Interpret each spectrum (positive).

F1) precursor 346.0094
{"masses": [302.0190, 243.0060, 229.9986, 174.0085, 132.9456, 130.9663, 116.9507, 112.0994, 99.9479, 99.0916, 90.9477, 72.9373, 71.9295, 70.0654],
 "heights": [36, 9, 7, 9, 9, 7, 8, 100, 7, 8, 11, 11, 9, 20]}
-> Reads as iron adduct ion (FeC10H14N2O8+). Confidence 0.67. Retention time: 711 s.

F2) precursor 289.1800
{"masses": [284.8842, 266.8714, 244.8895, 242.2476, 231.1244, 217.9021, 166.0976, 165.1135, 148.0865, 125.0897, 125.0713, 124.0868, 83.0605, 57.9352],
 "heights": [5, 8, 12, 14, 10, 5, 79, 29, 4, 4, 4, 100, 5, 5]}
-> Best ion formula, uncertain: C18H25O3+. This spectrum alone may not be enough to confirm it. Retention time: 711 s.

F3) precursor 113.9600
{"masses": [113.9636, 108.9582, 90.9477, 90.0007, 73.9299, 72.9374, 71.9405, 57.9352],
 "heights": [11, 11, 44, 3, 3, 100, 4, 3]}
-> Reads as inorganic or metal-containing ion. Confidence 0.80. Retention time: 711 s.

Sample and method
Organism: Homo sapiens
Instrument: Q Exactive
Run details: sampling clock time: 23:15; extract: methanol-water (4:1); clinical group: sleep deprivation; time: Visit2; method: C18 positive mode Q Exactive; material: blood plasma
Project: ONR Primary - Human-Plasma
